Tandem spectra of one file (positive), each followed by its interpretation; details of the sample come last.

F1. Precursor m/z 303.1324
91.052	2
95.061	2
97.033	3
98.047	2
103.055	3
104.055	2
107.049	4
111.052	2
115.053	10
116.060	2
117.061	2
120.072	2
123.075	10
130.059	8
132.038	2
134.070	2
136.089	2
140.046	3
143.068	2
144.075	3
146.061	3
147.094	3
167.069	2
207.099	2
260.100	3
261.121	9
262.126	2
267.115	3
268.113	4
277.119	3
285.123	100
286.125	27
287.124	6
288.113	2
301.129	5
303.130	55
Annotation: Candidate ion formulas, none certain: C16H19N2O4+ (score 0.51, explains 49%). If right, neutral C16H18N2O4, [M+H]+. Assuming C16H19N2O4+: assigned ions: 285.123 C16H17N2O3+, 261.121 C14H17N2O3+, 123.075 C3H11N2O3+, 115.053 C9H7+. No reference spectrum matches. RT = 5.6 min

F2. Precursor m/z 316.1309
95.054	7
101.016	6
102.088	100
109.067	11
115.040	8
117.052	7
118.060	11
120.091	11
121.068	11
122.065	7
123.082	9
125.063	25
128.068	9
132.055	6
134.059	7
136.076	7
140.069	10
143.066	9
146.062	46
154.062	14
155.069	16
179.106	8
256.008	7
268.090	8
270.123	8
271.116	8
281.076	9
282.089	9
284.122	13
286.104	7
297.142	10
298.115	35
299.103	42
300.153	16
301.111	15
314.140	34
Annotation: Precursor loses NH3 to 299.103. By mass alone: 136.076 C8H10NO+. No formula scored well. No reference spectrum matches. RT = 5.7 min

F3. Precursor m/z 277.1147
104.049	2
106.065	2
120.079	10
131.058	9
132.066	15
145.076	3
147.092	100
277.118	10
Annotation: Candidate ion formulas, none certain: C9H17N4O6+ (score 0.10, explains 87%). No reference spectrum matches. RT = 5.7 min

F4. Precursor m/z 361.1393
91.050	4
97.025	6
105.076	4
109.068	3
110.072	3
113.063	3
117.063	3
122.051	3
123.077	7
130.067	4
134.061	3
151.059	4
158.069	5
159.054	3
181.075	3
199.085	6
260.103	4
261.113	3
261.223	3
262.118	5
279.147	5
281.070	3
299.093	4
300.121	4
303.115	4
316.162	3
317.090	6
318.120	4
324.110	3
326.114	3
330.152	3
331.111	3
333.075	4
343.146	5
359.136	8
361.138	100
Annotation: Precursor loses C6H10O5 to 199.085, C6H12O6 to 181.075. No formula scored well. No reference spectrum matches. RT = 5.8 min

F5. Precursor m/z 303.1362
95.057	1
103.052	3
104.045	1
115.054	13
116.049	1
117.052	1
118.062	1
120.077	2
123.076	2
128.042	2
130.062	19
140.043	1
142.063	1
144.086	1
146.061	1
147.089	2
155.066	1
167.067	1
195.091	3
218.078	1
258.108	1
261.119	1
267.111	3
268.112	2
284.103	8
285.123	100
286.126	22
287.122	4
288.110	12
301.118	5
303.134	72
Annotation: Precursor loses H2O to 285.123. By mass alone: 115.054 C9H7+. No formula scored well. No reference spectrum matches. RT = 5.8 min

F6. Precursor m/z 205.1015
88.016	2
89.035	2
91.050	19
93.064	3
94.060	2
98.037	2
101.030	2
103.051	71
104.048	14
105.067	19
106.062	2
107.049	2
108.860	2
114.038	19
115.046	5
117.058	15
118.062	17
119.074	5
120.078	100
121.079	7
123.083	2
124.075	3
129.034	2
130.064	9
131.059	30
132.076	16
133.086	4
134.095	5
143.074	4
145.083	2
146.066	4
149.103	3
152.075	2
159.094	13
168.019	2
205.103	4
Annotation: Precursor loses CH2O2 to 159.094, C3H9NO2 to 114.038. No formula scored well. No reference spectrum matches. RT = 5.8 min

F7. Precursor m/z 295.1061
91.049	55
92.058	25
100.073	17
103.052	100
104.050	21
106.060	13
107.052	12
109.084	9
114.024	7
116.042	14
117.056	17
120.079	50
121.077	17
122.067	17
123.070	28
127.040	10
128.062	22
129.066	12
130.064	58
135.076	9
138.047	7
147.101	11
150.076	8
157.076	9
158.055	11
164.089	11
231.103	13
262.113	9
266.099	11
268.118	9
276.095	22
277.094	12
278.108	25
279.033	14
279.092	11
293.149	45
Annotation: Precursor loses H2O to 277.094. By mass alone: 130.064 C9H8N+, 104.050 C7H6N+. No formula scored well. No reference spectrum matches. RT = 5.8 min

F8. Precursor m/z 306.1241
130.054	2
132.039	1
244.091	1
258.102	4
259.104	2
260.116	6	C17H14N3+ (loss of CH2O2)
261.114	2
272.083	1
273.089	8
274.095	2
275.116	1
286.110	5
287.109	4
288.113	100	C18H14N3O+ (loss of H2O)
289.114	21
290.115	1
304.135	2
306.124	42	C18H16N3O2+ precursor
Annotation: Ion formula probably C18H16N3O2+. Estimated probability 0.52. RT = 5.9 min

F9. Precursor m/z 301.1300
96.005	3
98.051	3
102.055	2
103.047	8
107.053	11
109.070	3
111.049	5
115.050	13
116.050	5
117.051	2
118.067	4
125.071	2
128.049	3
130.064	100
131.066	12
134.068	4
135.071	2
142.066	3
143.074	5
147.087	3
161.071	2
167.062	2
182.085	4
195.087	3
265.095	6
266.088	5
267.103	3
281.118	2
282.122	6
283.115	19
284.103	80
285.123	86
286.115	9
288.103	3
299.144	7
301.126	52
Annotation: Precursor loses NH3 to 284.103. By mass alone: 130.064 C9H8N+. No formula scored well. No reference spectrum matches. RT = 5.9 min

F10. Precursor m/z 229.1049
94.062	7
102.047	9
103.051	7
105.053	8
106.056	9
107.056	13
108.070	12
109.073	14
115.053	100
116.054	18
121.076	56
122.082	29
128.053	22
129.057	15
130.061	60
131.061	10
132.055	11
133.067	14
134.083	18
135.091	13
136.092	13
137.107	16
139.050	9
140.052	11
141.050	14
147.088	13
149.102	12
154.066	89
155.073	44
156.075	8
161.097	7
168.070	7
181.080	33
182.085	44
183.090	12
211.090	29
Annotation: By mass alone: 137.107 C8H13N2+. No formula scored well. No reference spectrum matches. RT = 5.9 min

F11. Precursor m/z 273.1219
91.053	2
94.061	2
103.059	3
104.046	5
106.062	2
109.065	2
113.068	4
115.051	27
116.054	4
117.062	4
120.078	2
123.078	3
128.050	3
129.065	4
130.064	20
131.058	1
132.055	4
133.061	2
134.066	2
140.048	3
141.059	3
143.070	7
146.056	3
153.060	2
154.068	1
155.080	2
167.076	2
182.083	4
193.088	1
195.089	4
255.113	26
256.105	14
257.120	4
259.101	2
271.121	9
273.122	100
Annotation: By mass alone: 130.064 C9H8N+, 128.050 C9H6N+, 109.065 C7H9O+, 91.053 C7H7+. No formula scored well. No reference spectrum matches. RT = 6.0 min

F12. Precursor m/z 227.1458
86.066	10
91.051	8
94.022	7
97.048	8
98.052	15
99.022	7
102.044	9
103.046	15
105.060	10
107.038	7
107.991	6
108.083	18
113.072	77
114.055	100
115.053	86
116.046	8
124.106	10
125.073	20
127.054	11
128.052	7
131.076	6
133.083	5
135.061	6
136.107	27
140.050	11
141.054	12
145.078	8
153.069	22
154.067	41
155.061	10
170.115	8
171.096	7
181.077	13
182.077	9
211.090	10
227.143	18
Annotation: No formula scored well. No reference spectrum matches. RT = 6.1 min

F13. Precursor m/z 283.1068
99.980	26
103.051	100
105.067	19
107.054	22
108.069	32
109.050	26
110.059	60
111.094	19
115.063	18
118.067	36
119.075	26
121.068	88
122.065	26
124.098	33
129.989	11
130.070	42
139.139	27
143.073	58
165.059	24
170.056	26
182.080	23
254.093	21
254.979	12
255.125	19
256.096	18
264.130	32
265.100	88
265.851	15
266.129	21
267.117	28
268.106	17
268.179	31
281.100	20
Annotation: Ion formula probably C16H15N2O3+. This ion alone may not settle the call. RT = 6.3 min

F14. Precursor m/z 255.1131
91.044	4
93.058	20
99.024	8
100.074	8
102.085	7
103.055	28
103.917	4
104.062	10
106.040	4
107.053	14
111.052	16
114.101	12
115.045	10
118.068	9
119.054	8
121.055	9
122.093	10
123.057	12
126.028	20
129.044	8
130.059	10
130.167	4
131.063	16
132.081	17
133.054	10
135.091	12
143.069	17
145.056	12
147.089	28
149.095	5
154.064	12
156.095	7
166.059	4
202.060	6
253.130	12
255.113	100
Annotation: By mass alone: 132.081 C9H10N+, 129.044 C8H5N2+, 103.055 C8H7+. No formula scored well. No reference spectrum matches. RT = 6.3 min

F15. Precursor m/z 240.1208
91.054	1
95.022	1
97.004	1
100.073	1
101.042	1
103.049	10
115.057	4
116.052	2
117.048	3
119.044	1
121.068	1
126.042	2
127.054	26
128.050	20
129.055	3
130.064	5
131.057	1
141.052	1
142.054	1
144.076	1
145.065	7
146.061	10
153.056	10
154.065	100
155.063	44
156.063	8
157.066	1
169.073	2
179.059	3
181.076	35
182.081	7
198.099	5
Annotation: By mass alone: 103.049 C3H7N2O2+. No formula scored well. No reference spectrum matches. RT = 6.5 min

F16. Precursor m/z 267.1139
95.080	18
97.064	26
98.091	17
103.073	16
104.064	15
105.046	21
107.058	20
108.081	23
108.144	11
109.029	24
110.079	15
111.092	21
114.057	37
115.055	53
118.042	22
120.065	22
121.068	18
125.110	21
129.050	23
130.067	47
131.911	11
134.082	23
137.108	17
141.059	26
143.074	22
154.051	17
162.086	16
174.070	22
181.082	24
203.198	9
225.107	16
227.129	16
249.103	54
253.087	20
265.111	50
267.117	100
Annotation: Precursor loses H2O to 249.103. By mass alone: 120.065 C4H10NO3+, 111.092 C6H11N2+, 109.029 C6H5O2+, 108.081 C7H10N+. No formula scored well. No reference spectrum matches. RT = 6.5 min

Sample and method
Species: Streptomyces
Mass spectrometer: micrOTOF-Q II
Setting: deep sea
Medium: A1 liquid medium
Method: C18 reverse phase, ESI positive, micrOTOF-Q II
Material: bacterial culture extract
Insecticidal activity class: C
Extract: ethyl acetate
Project: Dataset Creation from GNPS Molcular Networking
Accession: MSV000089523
